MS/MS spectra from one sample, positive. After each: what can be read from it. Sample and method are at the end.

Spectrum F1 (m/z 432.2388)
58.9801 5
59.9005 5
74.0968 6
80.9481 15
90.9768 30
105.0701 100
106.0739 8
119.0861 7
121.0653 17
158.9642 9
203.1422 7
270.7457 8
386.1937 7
Likely formula C24H30O6 ([M+NH4]+, ion C24H34NO6+). This scan alone may not settle the call. Eluted at 267 s.
Assigned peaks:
- 105.0701 C8H9+
- 119.0861 C9H11+
- 121.0653 C8H9O+

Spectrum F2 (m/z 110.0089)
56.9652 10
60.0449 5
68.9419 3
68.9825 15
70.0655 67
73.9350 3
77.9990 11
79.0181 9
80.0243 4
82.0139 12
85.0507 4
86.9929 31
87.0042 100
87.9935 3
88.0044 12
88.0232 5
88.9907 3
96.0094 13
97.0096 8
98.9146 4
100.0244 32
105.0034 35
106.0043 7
Reads as magnesium adduct ion (MgC3H4NO2+). Eluted at 253 s.

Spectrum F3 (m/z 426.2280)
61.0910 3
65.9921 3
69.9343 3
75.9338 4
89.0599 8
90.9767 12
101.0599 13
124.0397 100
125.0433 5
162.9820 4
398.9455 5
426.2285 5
Candidate ion formulas, none certain: C25H32NO5+ (49% of fragment height). If C25H32NO5+: main product ions: 124.0397 C6H6NO2+, 101.0599 C5H9O2+. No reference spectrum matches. Eluted at 245 s.

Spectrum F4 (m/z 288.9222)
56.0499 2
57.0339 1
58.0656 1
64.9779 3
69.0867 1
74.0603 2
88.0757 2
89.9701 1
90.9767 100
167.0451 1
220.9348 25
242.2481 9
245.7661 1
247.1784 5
Likely inorganic or metal-containing ion. Eluted at 257 s.

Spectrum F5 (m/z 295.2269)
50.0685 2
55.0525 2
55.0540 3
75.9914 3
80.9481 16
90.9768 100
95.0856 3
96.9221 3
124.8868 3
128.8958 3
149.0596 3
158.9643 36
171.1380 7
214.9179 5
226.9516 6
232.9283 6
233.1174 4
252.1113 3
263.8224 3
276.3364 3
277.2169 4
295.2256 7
Composition C18H31O3+; not identified further. This scan alone may not settle the call. Some main peaks are unassigned, so the spectrum may be mixed. Eluted at 246 s.

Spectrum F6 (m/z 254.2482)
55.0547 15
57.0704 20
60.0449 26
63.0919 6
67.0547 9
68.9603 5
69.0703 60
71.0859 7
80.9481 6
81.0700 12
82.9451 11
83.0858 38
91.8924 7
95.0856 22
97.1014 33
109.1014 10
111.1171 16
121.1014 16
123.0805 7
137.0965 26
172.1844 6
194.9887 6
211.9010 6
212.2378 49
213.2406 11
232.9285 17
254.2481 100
Likely formula C16H31NO ([M+H]+, ion C16H32NO+). Eluted at 265 s.
Assigned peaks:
- 55.0547 C4H7+
- 57.0704 C4H9+
- 60.0449 C2H6NO+
- 67.0547 C5H7+
- 69.0703 C5H9+
- 71.0859 C5H11+
- 81.0700 C6H9+
- 83.0858 C6H11+
- 95.0856 C7H11+
- 97.1014 C7H13+
- 109.1014 C8H13+
- 111.1171 C8H15+
- 121.1014 C9H13+
- 123.0805 C8H11O+
- 137.0965 C9H13O+
- 212.2378 C14H30N+ (C2H2O lost)
- 254.2481 C16H32NO+ precursor
Structure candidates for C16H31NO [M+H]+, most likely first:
- N-[(E)-tetradec-2-enyl]acetamide, CCCCCCCCCCCC=CCNC(C)=O (0.22)
- not listed (0.78)

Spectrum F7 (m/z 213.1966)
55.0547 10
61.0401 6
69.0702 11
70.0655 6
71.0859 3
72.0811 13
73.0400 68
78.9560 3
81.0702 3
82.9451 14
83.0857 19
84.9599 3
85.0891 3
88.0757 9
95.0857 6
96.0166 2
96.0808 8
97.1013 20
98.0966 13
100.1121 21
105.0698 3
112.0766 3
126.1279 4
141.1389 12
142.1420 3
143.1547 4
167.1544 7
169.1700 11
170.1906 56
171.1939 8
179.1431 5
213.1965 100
Likely formula C12H24N2O ([M+H]+, ion C12H25N2O+). Eluted at 237 s.
Assigned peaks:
- 55.0547 C4H7+
- 69.0702 C5H9+
- 70.0655 C4H8N+
- 72.0811 C4H10N+
- 73.0400 C2H5N2O+
- 83.0857 C6H11+
- 88.0757 C4H10NO+
- 95.0857 C7H11+
- 96.0808 C6H10N+
- 97.1013 C7H13+
- 98.0966 C6H12N+
- 100.1121 C6H14N+
- 105.0698 C8H9+
- 112.0766 C6H10NO+
- 126.1279 C8H16N+ (C4H9NO lost)
- 141.1389 C8H17N2+ (C4H8O lost)
- 143.1547 C8H19N2+ (C4H6O lost)
- 167.1544 C10H19N2+ (C2H6O lost)
- 169.1700 C10H21N2+ (C2H4O lost)
- 170.1906 C11H24N+ (HNCO lost)
- 213.1965 C12H25N2O+ precursor
Structure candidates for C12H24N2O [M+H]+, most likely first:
- C=CCCCCCCCCCNC(N)=O (in silico) (0.07)
- 5-nonyl-4,5-dihydro-1,3-oxazol-2-amine, CCCCCCCCCC1CN=C(N)O1 (0.03)
- not listed (0.90)

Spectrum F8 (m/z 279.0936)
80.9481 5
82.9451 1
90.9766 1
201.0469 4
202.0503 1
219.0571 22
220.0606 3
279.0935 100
Tentative composition C18H16OP+. Eluted at 251 s.

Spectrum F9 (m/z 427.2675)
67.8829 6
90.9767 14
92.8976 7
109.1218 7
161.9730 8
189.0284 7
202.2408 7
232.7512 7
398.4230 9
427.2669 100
Composition C21H40NaO7+; not identified further. Another ion of the same compound would help confirm this. Eluted at 249 s.

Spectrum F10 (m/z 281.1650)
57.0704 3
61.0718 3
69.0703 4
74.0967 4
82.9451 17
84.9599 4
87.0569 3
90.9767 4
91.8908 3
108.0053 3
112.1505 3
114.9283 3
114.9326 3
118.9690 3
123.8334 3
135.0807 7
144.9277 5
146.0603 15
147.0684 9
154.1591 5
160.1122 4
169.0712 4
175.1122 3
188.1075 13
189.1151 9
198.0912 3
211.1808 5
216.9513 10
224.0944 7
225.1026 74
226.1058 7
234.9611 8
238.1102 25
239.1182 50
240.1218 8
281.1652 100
Tentative composition C18H21N2O+. Eluted at 268 s.
Assigned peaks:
- 69.0703 C5H9+
- 74.0967 C4H12N+
- 135.0807 C9H11O+
- 146.0603 C9H8NO+
- 147.0684 C9H9NO+•
- 160.1122 C11H14N+
- 175.1122 C12H15O+
- 188.1075 C12H14NO+ (C6H7N lost)
- 189.1151 C12H15NO+•
- 198.0912 C13H12NO+ (C5H9N lost)
- 225.1026 C14H13N2O+ (C4H8 lost)
- 238.1102 C15H14N2O+•
- 239.1182 C15H15N2O+ (C3H6 lost)
- 281.1652 C18H21N2O+ precursor

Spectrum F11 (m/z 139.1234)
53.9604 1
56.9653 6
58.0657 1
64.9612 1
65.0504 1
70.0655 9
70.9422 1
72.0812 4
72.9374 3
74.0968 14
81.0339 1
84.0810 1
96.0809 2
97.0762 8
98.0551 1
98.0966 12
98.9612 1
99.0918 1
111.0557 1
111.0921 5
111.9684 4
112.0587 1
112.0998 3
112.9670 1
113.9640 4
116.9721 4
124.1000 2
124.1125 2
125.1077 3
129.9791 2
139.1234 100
Tentative composition C8H15N2+. This scan alone may not settle the call. Eluted at 247 s.
Assigned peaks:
- 58.0657 C3H8N+ (C5H7N lost)
- 70.0655 C4H8N+ (C4H7N lost)
- 72.0812 C4H10N+ (C4H5N lost)
- 74.0968 C4H12N+ (C4H3N lost)
- 84.0810 C5H10N+ (C3H5N lost)
- 96.0809 C6H10N+ (C2H5N lost)
- 97.0762 C5H9N2+ (C3H6 lost)
- 98.0966 C6H12N+ (C2H3N lost)
- 99.0918 C5H11N2+ (C3H4 lost)
- 111.0921 C6H11N2+ (C2H4 lost)
- 125.1077 C7H13N2+ (CH2 lost)
- 139.1234 C8H15N2+ precursor

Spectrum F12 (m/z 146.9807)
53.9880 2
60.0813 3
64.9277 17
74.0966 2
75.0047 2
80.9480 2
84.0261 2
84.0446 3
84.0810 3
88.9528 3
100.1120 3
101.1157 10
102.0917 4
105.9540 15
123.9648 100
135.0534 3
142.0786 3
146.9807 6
Likely inorganic or metal-containing ion. Eluted at 264 s.

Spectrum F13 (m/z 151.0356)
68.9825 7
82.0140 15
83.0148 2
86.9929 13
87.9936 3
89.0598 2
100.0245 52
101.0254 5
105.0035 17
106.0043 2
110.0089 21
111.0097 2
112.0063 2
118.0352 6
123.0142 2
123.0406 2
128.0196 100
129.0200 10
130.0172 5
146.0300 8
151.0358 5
Reads as magnesium adduct ion (MgC5H7N2O2+). Eluted at 244 s.

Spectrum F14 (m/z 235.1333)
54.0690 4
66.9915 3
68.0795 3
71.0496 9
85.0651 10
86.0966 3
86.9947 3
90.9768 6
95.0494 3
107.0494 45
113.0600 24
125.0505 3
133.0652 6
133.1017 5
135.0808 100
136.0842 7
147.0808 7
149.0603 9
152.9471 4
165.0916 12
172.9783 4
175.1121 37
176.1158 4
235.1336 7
Likely formula C14H18O3 ([M+H]+, ion C14H19O3+). Eluted at 266 s.
Assigned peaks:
- 71.0496 C4H7O+
- 85.0651 C5H9O+
- 107.0494 C7H7O+
- 113.0600 C6H9O2+
- 133.0652 C9H9O+
- 133.1017 C10H13+
- 135.0808 C9H11O+
- 147.0808 C10H11O+ (C4H8O2 lost)
- 149.0603 C9H9O2+ (C5H10O lost)
- 165.0916 C10H13O2+ (C4H6O lost)
- 175.1121 C12H15O+ (C2H4O2 lost)
- 235.1336 C14H19O3+ precursor

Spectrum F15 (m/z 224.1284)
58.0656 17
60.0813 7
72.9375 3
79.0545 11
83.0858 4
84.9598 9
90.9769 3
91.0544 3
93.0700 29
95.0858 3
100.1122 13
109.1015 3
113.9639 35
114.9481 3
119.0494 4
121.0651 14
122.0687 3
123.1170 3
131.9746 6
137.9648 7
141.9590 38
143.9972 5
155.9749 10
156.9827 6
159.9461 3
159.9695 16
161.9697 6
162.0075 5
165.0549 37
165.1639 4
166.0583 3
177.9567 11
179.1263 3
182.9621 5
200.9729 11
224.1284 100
Composition C12H18NO3+; not identified further. Eluted at 255 s.

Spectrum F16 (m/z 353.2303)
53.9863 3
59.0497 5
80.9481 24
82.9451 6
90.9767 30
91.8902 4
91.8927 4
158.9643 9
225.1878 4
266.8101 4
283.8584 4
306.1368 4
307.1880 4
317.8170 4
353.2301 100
Tentative composition C18H34NaO5+. This scan alone may not settle the call. Eluted at 248 s.

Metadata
Organism or sample type: Homo sapiens
Acquired on: Q Exactive
Study design: Untargeted LC-MS metabolomics of human serum samples from a large collection. The runs include serum samples, blanks and pooled QC mixes across several plates, with no defined comparison groups.
Sample metadata: material: serum
Dataset: U19 T1000 Serum Untargeted Metabolomics
MassIVE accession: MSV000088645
